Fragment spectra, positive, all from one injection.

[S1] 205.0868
65.0420 3
78.9514 2
93.0334 6 C6H5O+ (C6H8O2 lost)
119.9755 3
119.9868 3
121.0284 9 C7H5O2+ (C5H8O lost)
122.9404 4
127.9577 5
128.9571 10
146.0603 2
149.0231 100 C8H5O3+ (C4H8 lost)
163.9671 13
169.9653 8
170.0848 2
170.9673 3
186.9939 6
187.9907 10
205.0872 6 precursor
Identity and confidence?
[M+H-H2O]+ of C12H14O4; probably Monobutyl phthalate, CCCCOC(=O)c1ccccc1C(=O)O or a near isomer. Likely class: Benzene and substituted derivatives. Retention time: 11.0 min.
Ranked candidates for C12H14O4 [M+H-H2O]+: Monobutyl phthalate, CCCCOC(=O)c1ccccc1C(=O)O: 0.40; something else: 0.60

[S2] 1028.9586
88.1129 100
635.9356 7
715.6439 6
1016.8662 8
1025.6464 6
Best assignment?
Ion formula probably C66H126NO6+. Retention time: 11.1 min.

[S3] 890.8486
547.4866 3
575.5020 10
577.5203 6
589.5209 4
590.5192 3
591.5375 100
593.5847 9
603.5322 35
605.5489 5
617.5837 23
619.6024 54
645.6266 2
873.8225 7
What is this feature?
Ion formula probably C57H110NO5+. Retention time: 11.2 min.

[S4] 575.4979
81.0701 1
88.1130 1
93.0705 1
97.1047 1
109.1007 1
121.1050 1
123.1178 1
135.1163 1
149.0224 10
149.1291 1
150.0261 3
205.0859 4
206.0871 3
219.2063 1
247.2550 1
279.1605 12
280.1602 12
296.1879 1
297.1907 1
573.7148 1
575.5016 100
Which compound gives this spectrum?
By mass alone: 135.1163 C10H15+, 123.1178 C9H15+, 109.1007 C8H13+, 81.0701 C6H9+. Retention time: 11.3 min.

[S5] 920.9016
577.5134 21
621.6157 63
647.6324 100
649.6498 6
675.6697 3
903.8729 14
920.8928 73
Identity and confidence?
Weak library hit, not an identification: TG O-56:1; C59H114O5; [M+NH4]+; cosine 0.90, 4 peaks. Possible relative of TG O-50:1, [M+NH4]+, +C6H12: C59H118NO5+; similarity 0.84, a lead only. Mass differences fit NH3 to 903.8729. Retention time: 11.7 min.

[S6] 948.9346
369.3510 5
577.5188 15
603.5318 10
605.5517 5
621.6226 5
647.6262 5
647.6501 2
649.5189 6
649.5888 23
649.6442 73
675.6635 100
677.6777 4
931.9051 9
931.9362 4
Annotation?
Ion formula probably C61H122NO5+. Retention time: 12.1 min.

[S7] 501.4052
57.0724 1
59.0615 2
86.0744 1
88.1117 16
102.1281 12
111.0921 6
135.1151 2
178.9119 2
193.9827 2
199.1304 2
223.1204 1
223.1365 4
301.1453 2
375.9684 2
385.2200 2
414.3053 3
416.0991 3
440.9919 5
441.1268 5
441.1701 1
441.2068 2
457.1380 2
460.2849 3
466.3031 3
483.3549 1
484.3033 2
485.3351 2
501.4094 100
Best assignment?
Ranked ion formulas (unconfirmed): C31H53N2O3+, score 0.13. By mass alone: 111.0921 C6H11N2+, 102.1281 C6H16N+, 88.1117 C5H14N+. Retention time: 12.4 min.

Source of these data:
Organism: Homo sapiens
Material: HuH-7_Lok liver cell line cells
Dose: 200 µM oleate for 24 h
Treatment: BSA-oleate
Strain: HuH-7_Lok
Medium: delipidated serum DMEM
Genotype: PPP1R3B knockdown (shRNA)
Dataset: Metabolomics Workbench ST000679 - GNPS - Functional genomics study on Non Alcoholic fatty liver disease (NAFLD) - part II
